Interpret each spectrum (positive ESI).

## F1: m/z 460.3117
  mz[87.0442] = 6 C4H7O2+
  mz[89.0599] = 100 C4H9O2+
  mz[90.0631] = 4
  mz[133.0861] = 75 C6H13O3+
  mz[134.0894] = 4
  mz[177.1124] = 24 C8H17O4+
  mz[221.1390] = 4 C10H21O5+
  mz[415.2542] = 22 C18H39O10+ loss of C2H7N
  mz[416.2572] = 5
  mz[460.3123] = 7 precursor
Annotation: Tentatively PEG-10EO, CCOCCOCCOCCOCCOCCOCCOCCOCCOCCO (C20H42O10, [M+NH4]+). Retention time: 114 s.
Chance of each structure for C20H42O10 [M+NH4]+: PEG-10EO, CCOCCOCCOCCOCCOCCOCCOCCOCCOCCO: 55%; something else: 45%

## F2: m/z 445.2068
  mz[87.0443] = 17 C4H7O2+
  mz[89.0599] = 61 C4H9O2+
  mz[95.0493] = 6 C6H7O+
  mz[103.0391] = 49 C4H7O3+
  mz[111.0442] = 15 C6H7O2+
  mz[119.0858] = 5 C9H11+
  mz[131.0706] = 6 C6H11O3+
  mz[133.0861] = 41 C6H13O3+
  mz[147.0653] = 8 C6H11O4+
  mz[159.0809] = 6 C11H11O+
  mz[159.1171] = 7 C12H15+
  mz[175.0757] = 10 C11H11O2+
  mz[177.1123] = 12 C8H17O4+
  mz[187.1119] = 9 C13H15O+
  mz[191.0914] = 7 C8H15O5+
  mz[193.0862] = 23 C11H13O3+
  mz[199.1118] = 10 C14H15O+
  mz[217.1229] = 8 C14H17O2+
  mz[229.1225] = 6 C15H17O2+
  mz[247.1331] = 24 C15H19O3+
  mz[265.1435] = 100 C15H21O4+
  mz[266.1469] = 17
Annotation: [M+H]+ of C21H32O10; a weak lead is dihydrophaseic acid 4-O-glucoside, CC(C=CC1(O)C2(C)COC1(C)CC(OC1OC(CO)C(O)C(O)C1O)C2)=CC(=O)O or something close to it. Retention time: 113 s.
Chance of each structure for C21H32O10 [M+H]+: dihydrophaseic acid 4-O-glucoside, CC(C=CC1(O)C2(C)COC1(C)CC(OC1OC(CO)C(O)C(O)C1O)C2)=CC(=O)O: 27%; something else: 73%

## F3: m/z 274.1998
  mz[70.0656] = 27 C4H8N+
  mz[83.0858] = 24 C6H11+
  mz[95.0859] = 7 C7H11+
  mz[97.0651] = 8 C6H9O+
  mz[99.0443] = 12 C5H7O2+
  mz[107.0858] = 7 C8H11+
  mz[109.0648] = 8 C7H9O+
  mz[109.1013] = 11 C8H13+
  mz[123.0807] = 12 C8H11O+
  mz[137.0963] = 17 C9H13O+
  mz[153.0912] = 10
  mz[154.1229] = 98 C9H16NO+
  mz[169.0863] = 10
  mz[172.1334] = 100 C9H18NO2+
  mz[181.0861] = 23
  mz[195.1020] = 7
  mz[197.1290] = 25
  mz[211.1333] = 9 C12H19O3+ loss of C2H9NO
  mz[215.1395] = 31
  mz[221.1174] = 8
  mz[239.1276] = 15
  mz[274.2013] = 11 precursor
Annotation: Likely formula C14H27NO4 ([M+H]+, ion C14H28NO4+). Retention time: 115 s.

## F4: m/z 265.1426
  mz[95.0493] = 14 C6H7O+
  mz[105.0701] = 13 C8H9+
  mz[111.0442] = 36 C6H7O2+
  mz[119.0857] = 13 C9H11+
  mz[131.0856] = 8 C10H11+
  mz[133.0650] = 8 C9H9O+
  mz[145.1013] = 13 C11H13+
  mz[147.0806] = 18 C10H11O+
  mz[159.0809] = 13 C11H11O+
  mz[159.1171] = 14 C12H15+
  mz[175.0756] = 27 C11H11O2+ loss of C4H10O2
  mz[187.1121] = 16 C13H15O+ loss of C2H6O3
  mz[189.0910] = 11 C12H13O2+ loss of C3H8O2
  mz[193.0862] = 42 C11H13O3+ loss of C4H8O
  mz[199.0643] = 20
  mz[217.0751] = 13
  mz[225.0437] = 9
  mz[231.1230] = 8
  mz[243.0541] = 58
  mz[247.1332] = 13 C15H19O3+ loss of H2O
  mz[261.0643] = 15
  mz[265.1430] = 100 precursor
Annotation: The ion is C15H21O4+. This scan alone may not settle the call. Retention time: 113 s.

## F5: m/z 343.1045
  mz[69.0338] = 4
  mz[81.0338] = 10 C5H5O+
  mz[85.0287] = 5 C4H5O2+
  mz[87.0442] = 7 C4H7O2+
  mz[89.0599] = 14 C4H9O2+
  mz[99.0441] = 3
  mz[105.0336] = 9 C7H5O+
  mz[109.0285] = 3
  mz[133.0859] = 8 C6H13O3+
  mz[140.0468] = 6
  mz[155.0705] = 6 C8H11O3+
  mz[163.0755] = 17 C10H11O2+
  mz[181.0497] = 100 C9H9O4+
  mz[182.0532] = 10
  mz[199.0605] = 4
  mz[252.1708] = 5
  mz[325.0919] = 7 C15H17O8+ loss of H2O
  mz[327.2014] = 5
Annotation: [M+H-H2O]+ of C15H20O10; a weak lead is COc1cc(C(=O)OCC2OC(O)C(O)C(O)C2O)cc(OC)c1O or something close to it. Retention time: 113 s.
Chance of each structure: COc1cc(C(=O)OCC2OC(O)C(O)C(O)C2O)cc(OC)c1O as [M+H-H2O]+: 54%; Benzoic acid + 1O, 2MeO, O-Hex, COc1cc(C(=O)OC2OC(CO)C(O)C(O)C2O)cc(OC)c1O as [M+H-H2O]+: 9%; COc1cc2cc(OC)c1OC1OC(COC2=O)C(O)C(O)C1O as [M+H]+: 3%; something else: 34%

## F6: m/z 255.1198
  mz[83.0217] = 5
  mz[87.0443] = 3 C4H7O2+
  mz[89.0600] = 3 C4H9O2+
  mz[93.0701] = 3 C7H9+
  mz[95.0492] = 3 C6H7O+
  mz[97.0651] = 4 C6H9O+
  mz[99.0442] = 4 C5H7O2+
  mz[107.0855] = 3 C8H11+
  mz[109.0649] = 6 C7H9O+
  mz[111.0807] = 5 C7H11O+
  mz[125.0602] = 4 C7H9O2+
  mz[135.0806] = 3 C9H11O+
  mz[149.0967] = 3 C10H13O+
  mz[153.0914] = 4 C9H13O2+
  mz[169.0863] = 3 C9H13O3+ loss of C2H7NaO2
  mz[177.0915] = 3 C11H13O2+ loss of H7NaO3
  mz[191.1067] = 4
  mz[195.0994] = 71 C9H16NaO3+ loss of C2H4O2
  mz[196.1027] = 8
  mz[219.1027] = 5
  mz[237.1122] = 5
  mz[255.1203] = 100 precursor
Annotation: Tentative composition C11H20NaO5+. Retention time: 115 s.

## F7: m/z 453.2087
  mz[54.9245] = 1
  mz[67.0544] = 1 C5H7+
  mz[81.0700] = 1 C6H9+
  mz[97.0640] = 1 C6H9O+
  mz[106.0651] = 1
  mz[137.0599] = 3 C8H9O2+
  mz[139.0386] = 1 C7H7O3+
  mz[140.0683] = 4
  mz[151.0390] = 1 C8H7O3+
  mz[155.0699] = 4 C8H11O3+
  mz[157.0738] = 1
  mz[160.0427] = 1
  mz[167.0700] = 5 C9H11O3+
  mz[175.0753] = 4 C11H11O2+
  mz[181.0492] = 2 C9H9O4+
  mz[181.0860] = 3 C10H13O3+
  mz[195.0647] = 1 C10H11O4+
  mz[267.1559] = 1
  mz[330.1422] = 1
  mz[348.1524] = 2
  mz[394.2134] = 1
  mz[453.2096] = 100 precursor
Annotation: Tentatively Nonaethylene glycol, OCCOCCOCCOCCOCCOCCOCCOCCOCCO (C18H38O10, [M+K]+). This ion alone may not settle the call. Retention time: 114 s.

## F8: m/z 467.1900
  mz[106.0288] = 1
  mz[124.0394] = 2
  mz[133.0848] = 2
  mz[139.0376] = 1
  mz[140.0686] = 1
  mz[160.0423] = 1
  mz[181.0502] = 2 C9H9O4+
  mz[209.0786] = 8 C9H14NaO4+
  mz[281.1355] = 32 C13H22NaO5+
  mz[282.1381] = 2
  mz[348.1803] = 1
  mz[405.1917] = 1
  mz[467.1884] = 100 precursor
Annotation: [M+Na]+ of C21H32O10; a weak lead is dihydrophaseic acid 4-O-glucoside, CC(C=CC1(O)C2(C)COC1(C)CC(OC1OC(CO)C(O)C(O)C1O)C2)=CC(=O)O or something close to it. This ion alone may not settle the call. Retention time: 113 s.

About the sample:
Sample origin: Homo sapiens
MS platform: Q Exactive
This injection: method: C18 reverse phase, positive ESI, Q Exactive; extract: ethanol-water (9:1); time: day 1; material: feces
Keywords: SEED, untargeted metabolomics, fecal
